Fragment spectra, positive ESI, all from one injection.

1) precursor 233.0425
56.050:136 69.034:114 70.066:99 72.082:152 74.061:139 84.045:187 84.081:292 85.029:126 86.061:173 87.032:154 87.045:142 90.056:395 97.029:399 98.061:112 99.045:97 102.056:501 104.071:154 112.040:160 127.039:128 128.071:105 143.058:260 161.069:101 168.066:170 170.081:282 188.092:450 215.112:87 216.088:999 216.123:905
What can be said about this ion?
By mass alone: 128.071 C6H10NO2+, 127.039 C6H7O3+, 112.040 C5H6NO2+, 104.071 C4H10NO2+, 102.056 C4H8NO2+, 99.045 C5H7O2+, 98.061 C5H8NO+, 97.029 C5H5O2+, 90.056 C3H8NO2+, 87.045 C4H7O2+, 86.061 C4H8NO+, 85.029 C4H5O2+, 84.081 C5H10N+, 84.045 C4H6NO+, 74.061 C3H8NO+, 72.082 C4H10N+, 70.066 C4H8N+. RT = 41 s

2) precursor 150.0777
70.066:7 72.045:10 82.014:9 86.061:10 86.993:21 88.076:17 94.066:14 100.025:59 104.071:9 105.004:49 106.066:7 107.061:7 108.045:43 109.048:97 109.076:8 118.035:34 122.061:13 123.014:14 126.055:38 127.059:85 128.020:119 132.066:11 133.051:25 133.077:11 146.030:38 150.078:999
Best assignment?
Best ion formula, uncertain: C6H8N5+. This spectrum alone may not be enough to confirm it. RT = 41 s

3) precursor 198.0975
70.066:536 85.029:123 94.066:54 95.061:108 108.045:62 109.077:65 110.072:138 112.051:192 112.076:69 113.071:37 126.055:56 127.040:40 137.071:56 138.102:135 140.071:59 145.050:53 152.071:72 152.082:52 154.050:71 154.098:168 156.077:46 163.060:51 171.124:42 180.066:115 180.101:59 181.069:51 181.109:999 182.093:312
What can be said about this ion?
Best ion formula, uncertain: C6H16NO6+. This scan alone may not settle the call. Some main peaks are unassigned, so the spectrum may be mixed. RT = 41 s

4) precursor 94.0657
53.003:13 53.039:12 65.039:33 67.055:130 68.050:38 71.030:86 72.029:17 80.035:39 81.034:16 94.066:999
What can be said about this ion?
Losses from the precursor: HCN to 67.055. RT = 42 s

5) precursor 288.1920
58.066:42[C3H8N+] 70.066:16 72.081:11 81.034:9 84.081:32 100.076:868[C5H10NO+ (piece *CCCNC(C)=O)] 101.080:59 114.092:10 117.103:123[C5H13N2O+ (piece *NCCCNC(C)=O)] 126.055:11 126.092:11 127.039:42[C6H7O3+] 154.087:49[C8H12NO2+] 158.081:13 171.149:10 172.097:51 188.176:12 197.129:9 270.182:13 271.167:35[C13H23N2O4+ loss of NH3] 288.192:999[precursor]
Annotation?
[M+H]+ of C13H25N3O4, probably N1-acetyl,N8-succinylspermidine, CC(=O)NCCCNCCCCNC(=O)CCC(=O)O. RT = 42 s.
Ranked candidates for C13H25N3O4 [M+H]+: N1-acetyl,N8-succinylspermidine, CC(=O)NCCCNCCCCNC(=O)CCC(=O)O: 0.73; N1-succinyl,N8-acetylspermidine, CC(=O)NCCCCNCCCNC(=O)CCC(=O)O: 0.06; other: 0.21

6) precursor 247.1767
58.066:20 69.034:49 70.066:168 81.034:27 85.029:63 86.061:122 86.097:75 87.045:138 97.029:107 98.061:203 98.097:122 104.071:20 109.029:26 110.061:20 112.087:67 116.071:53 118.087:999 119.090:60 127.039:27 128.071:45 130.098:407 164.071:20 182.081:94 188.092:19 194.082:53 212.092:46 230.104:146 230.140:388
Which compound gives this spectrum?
By mass alone: 130.098 C5H12N3O+, 118.087 C5H12NO2+, 116.071 C5H10NO2+, 112.087 C5H10N3+, 98.097 C6H12N+, 98.061 C5H8NO+, 86.097 C5H12N+, 86.061 C4H8NO+. RT = 42 s

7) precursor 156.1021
68.998:17[C3HO2+ loss of C5H13N] 69.034:68[C4H5O+ loss of C4H9NO] 70.066:91[C4H8N+ loss of C4H6O2] 82.066:64[C5H8N+ loss of C3H6O2] 83.061:20 84.045:75[C4H6NO+ loss of C4H8O] 84.081:37[C5H10N+ loss of C3H4O2] 85.029:85[C4H5O2+ loss of C4H9N] 86.061:233[C4H8NO+ loss of C4H6O] 87.045:18[C4H7O2+ loss of C4H7N] 95.061:21 96.081:36[C6H10N+ loss of C2H4O2] 98.061:54[C5H8NO+ loss of C3H6O] 110.072:327 110.097:200[C7H12N+ loss of CH2O2] 111.008:38 111.056:40 111.092:67 111.100:30 112.040:39[C5H6NO2+ loss of C3H8] 128.071:18[C6H10NO2+ loss of C2H4] 128.082:17 138.055:39 138.092:332[C8H12NO+ loss of H2O] 139.003:22 139.087:33 139.095:36 156.102:999[precursor]
Identity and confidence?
C8H14NO2+; most likely C8H13NO2 as [M+H]+. No structure assigned. RT = 42 s

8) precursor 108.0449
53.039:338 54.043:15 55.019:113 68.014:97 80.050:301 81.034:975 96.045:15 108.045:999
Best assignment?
Losses from the precursor: HCN to 81.034, CO to 80.050. By mass alone: 81.034 C5H5O+, 80.050 C5H6N+. RT = 42 s

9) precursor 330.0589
55.019:16[C3H3O+] 69.034:18[C4H5O+] 70.066:44[C4H8N+] 74.061:12 81.034:28[C5H5O+] 84.082:12 85.029:28[C4H5O2+] 86.061:80[C4H8NO+] 97.029:23[C5H5O2+] 98.061:14[C5H8NO+] 98.985:20[C2H4KO2+] 99.044:21[C5H7O2+] 107.050:308[C7H7O+] 109.028:20[C6H5O2+] 127.039:50[C6H7O3+] 128.071:19[C6H10NO2+] 158.082:14[C7H12NO3+] 173.045:313[C7H9O5+] 188.092:67[C8H14NO4+] 206.103:173[C8H16NO5+] 224.114:28 229.156:16 271.130:19 312.048:14 312.145:116 312.189:16 313.145:24 330.059:999[precursor]
What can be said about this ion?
Best ion formula, uncertain: C11H17KNO8+. Another ion of the same compound would help confirm this. RT = 43 s

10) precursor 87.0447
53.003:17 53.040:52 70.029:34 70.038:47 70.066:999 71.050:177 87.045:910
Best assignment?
By mass alone: 71.050 C4H7O+. RT = 43 s

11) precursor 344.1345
69.034:74[C4H5O+] 70.066:130[C4H8N+] 85.029:98[C4H5O2+] 97.029:98[C5H5O2+] 104.108:112[C5H14NO+] 107.050:149[C7H7O+] 119.050:104[C8H7O+] 123.045:170[C7H7O2+] 127.039:85[C6H7O3+] 136.076:243[C8H10NO+] 147.044:103[C9H7O2+] 148.076:344[C9H10NO+] 165.055:180[C9H9O3+] 182.081:117[C9H12NO3+] 183.113:67 194.082:130[C10H12NO3+] 197.038:100 225.070:65 229.155:73 241.065:76 269.059:90 280.119:231[C14H18NO5+ loss of CH2O2 + H2O] 308.114:240[C15H18NO6+ loss of 2 H2O] 309.116:50 326.082:200 326.124:999 327.126:195 344.135:222[precursor]
What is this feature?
Composition C15H22NO8+; not identified further. Class: Carboxylic acids and derivatives. RT = 43 s

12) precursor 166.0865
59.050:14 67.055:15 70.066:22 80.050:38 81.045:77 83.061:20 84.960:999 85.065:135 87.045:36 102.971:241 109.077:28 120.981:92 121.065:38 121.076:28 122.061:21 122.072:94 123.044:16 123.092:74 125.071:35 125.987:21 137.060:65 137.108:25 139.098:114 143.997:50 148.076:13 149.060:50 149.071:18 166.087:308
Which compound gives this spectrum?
Composition C9H12NO2+; not identified further. Some main peaks are unassigned, so the spectrum may be mixed. RT = 43 s

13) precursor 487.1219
55.019:10 61.029:24[C2H5O2+] 69.034:66[C4H5O+] 70.066:33 72.082:9 73.029:13 81.034:12 84.081:32 85.029:325[C4H5O2+] 86.032:11 86.061:11 86.097:27 87.045:74[C4H7O2+] 91.040:36[C3H7O3+] 97.029:45[C5H5O2+] 99.045:12 104.071:186 107.050:14[C7H7O+] 109.029:10 127.039:133[C6H7O3+] 129.103:13 130.087:65 130.096:10 145.050:158[C6H9O4+] 163.060:334[C6H11O5+] 164.064:32 325.114:13 487.123:999[precursor]
Which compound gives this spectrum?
C19H28KO12+; most likely C19H28O12 as [M+K]+. No structure assigned. RT = 44 s

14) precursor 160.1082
55.055:80[C4H7+] 56.050:21 57.046:153[C2H5N2+] 60.082:95[C3H10N+] 69.034:52[C4H5O+ loss of C2H9N3O] 69.071:107[C5H9+ loss of CH5N3O2] 70.066:160[C4H8N+ loss of C2H6N2O2] 72.082:31[C4H10N+ loss of C2H4N2O2] 74.061:49[C3H8NO+ loss of C3H6N2O] 74.072:106 82.066:21 84.082:96[C5H10N+ loss of CH4N2O2] 86.061:323[C4H8NO+ loss of C2H6N2O] 87.045:584[C4H7O2+ loss of C2H7N3] 88.048:39 96.081:523 97.085:53 100.076:168[C5H10NO+ loss of CH4N2O] 101.060:175[C5H9O2+ loss of CH5N3] 104.071:308[C4H10NO2+ loss of C2H4N2] 105.074:33 114.092:704 115.095:72 124.076:36 125.071:122[C6H9N2O+ loss of H2O + NH3] 130.086:19 142.087:317 160.108:999[precursor]
What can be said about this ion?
Composition C6H14N3O2+; not identified further. RT = 44 s

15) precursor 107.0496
53.040:78[C4H5+ loss of C3H2O] 55.019:22[C3H3O+ loss of C4H4] 68.014:38 79.055:50[C6H7+ loss of CO] 80.050:163 81.034:36[C5H5O+ loss of C2H2] 95.050:26 96.045:7 107.050:999[precursor]
Annotation?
Composition C7H7O+; not identified further. RT = 44 s

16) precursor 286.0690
69.034:17 70.066:94[C4H8N+] 84.045:32 85.029:40[C4H5O2+] 87.045:75[C4H7O2+] 96.045:35 97.029:55[C5H5O2+] 100.076:16 106.066:18 107.050:999[C7H7O+] 108.053:71 112.076:16 124.076:108[C7H10NO+] 124.086:16 126.055:18 127.040:75[C6H7O3+] 142.086:50[C7H12NO2+] 144.066:108[C6H10NO3+] 146.092:41 160.097:100[C7H14NO3+] 162.076:582[C6H12NO4+] 163.079:44 180.088:81[C6H14NO5+] 200.092:43[C9H14NO4+ loss of CH3KO2] 268.086:16 268.118:234 269.115:64 286.068:733[precursor]
What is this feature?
Best ion formula, uncertain: C10H17KNO6+. Another ion of the same compound would help confirm this. RT = 45 s

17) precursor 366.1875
69.034:130[C4H5O+] 70.066:301[C4H8N+] 72.045:420[C3H6NO+] 81.034:167[C5H5O+] 85.029:363[C4H5O2+] 97.029:261[C5H5O2+] 109.029:107[C6H5O2+] 113.072:136[C5H9N2O+] 122.024:268[C6H4NO2+] 125.071:134[C6H9N2O+] 127.039:243[C6H7O3+] 141.103:180[C7H13N2O+] 143.058:152 159.077:125[C6H11N2O3+] 187.061:285[C8H11O5+] 193.098:147[C10H13N2O2+] 205.071:115[C8H13O6+] 237.087:999[C11H13N2O4+] 238.091:164 257.114:156[C11H17N2O5+] 267.098:209[C12H15N2O5+ loss of C2H13NO3] 282.146:546[C13H20N3O4+ loss of CH8O4] 285.109:550[C12H17N2O6+ loss of C2H11NO2] 303.119:539 321.130:135[C12H21N2O8+ loss of C2H7N] 330.167:225[C14H24N3O6+ loss of 2 H2O] 348.177:481[C14H26N3O7+ loss of H2O] 366.185:393[precursor]
Best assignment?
Best ion formula, uncertain: C14H28N3O8+. RT = 45 s

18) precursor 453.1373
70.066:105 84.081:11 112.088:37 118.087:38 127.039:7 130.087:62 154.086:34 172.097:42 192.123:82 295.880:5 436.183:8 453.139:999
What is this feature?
By mass alone: 130.087 C6H12NO2+, 127.039 C6H7O3+, 118.087 C5H12NO2+, 112.088 C5H10N3+, 84.081 C5H10N+, 70.066 C4H8N+. Formula candidates: C17H21N6O9+ (72% of fragment height). RT = 45 s

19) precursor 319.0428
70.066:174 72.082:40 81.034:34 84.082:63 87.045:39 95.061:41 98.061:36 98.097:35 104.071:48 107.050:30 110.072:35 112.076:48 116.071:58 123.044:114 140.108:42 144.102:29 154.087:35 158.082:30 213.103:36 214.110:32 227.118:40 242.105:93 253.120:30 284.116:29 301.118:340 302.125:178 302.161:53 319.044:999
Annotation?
By mass alone: 158.082 C7H12NO3+, 123.044 C7H7O2+, 116.071 C5H10NO2+, 112.076 C6H10NO+, 110.072 C5H8N3+, 107.050 C7H7O+, 104.071 C4H10NO2+, 98.097 C6H12N+, 98.061 C5H8NO+, 95.061 C5H7N2+, 87.045 C4H7O2+, 84.082 C5H10N+, 81.034 C5H5O+, 72.082 C4H10N+, 70.066 C4H8N+. RT = 46 s

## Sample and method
Organism: Cyrtopodium glutiniferum
MS platform: Q Exactive Plus
Preparation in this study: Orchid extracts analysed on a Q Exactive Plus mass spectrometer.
Dataset: Cyrtopodium glutiniferum Atlantic Forest
